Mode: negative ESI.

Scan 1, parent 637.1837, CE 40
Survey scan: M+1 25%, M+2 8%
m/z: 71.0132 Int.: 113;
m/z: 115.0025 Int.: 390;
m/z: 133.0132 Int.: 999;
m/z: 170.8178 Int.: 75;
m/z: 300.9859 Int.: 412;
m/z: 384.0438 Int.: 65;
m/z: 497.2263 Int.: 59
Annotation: Ion C22H37O21-, likely [M+HCOO]- of C21H36O19; structure open. This ion alone may not settle the call. Estimated probability 0.79. It comes off at 105 s.
Peak assignments: 71.0132 C3H3O2- | 115.0025 C4H3O4- | 133.0132 C4H5O5-

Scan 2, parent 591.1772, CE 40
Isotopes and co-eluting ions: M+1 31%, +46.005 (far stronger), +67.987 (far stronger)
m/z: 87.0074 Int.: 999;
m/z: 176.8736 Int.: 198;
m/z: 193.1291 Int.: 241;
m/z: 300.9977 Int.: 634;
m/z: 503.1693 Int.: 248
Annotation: Ion C21H35O19-, likely [M-H]- of C21H36O19; structure open. A better scan would help confirm this. Estimated probability 0.80. It comes off at 105 s.
Ranked candidates for C21H36O19 [M-H]-: 0.04 O=C(O)C1(O)CC(O)C(OC2OC(C(O)CO)C(O)C(OC3OC(CO)C(O)C(O)C3O)C2O)C(C(O)CO)O1 (in silico) | 0.04 alpha-KDN-(2->3)-Galp-(1->4)-Glcp, O=C(O)C1(OC2C(O)C(CO)OC(OC3C(CO)OC(O)C(O)C3O)C2O)CC(O)C(O)C(C(O)C(O)CO)O1 | 0.03 O=C(O)C1(OCC2OC(OC3C(CO)OC(O)C(O)C3O)C(O)C(O)C2O)CC(O)C(O)C(C(O)C(O)CO)O1 | 0.89 something else
Peak assignments: 87.0074 C3H3O3-

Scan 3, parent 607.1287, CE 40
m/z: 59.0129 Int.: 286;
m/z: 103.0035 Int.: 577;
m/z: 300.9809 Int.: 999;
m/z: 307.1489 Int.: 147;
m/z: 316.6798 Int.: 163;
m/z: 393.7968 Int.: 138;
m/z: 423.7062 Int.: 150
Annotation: No confident match or formula. The spectrum may be mixed. It comes off at 106 s.

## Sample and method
Species: Triticum aestivum
MS platform: Thermo Q Exactive HF-X Orbitrap
Method: negative polarity, C18
Material: grain
Strain: Zhoumai 22
Extract: 80% methanol
Sample: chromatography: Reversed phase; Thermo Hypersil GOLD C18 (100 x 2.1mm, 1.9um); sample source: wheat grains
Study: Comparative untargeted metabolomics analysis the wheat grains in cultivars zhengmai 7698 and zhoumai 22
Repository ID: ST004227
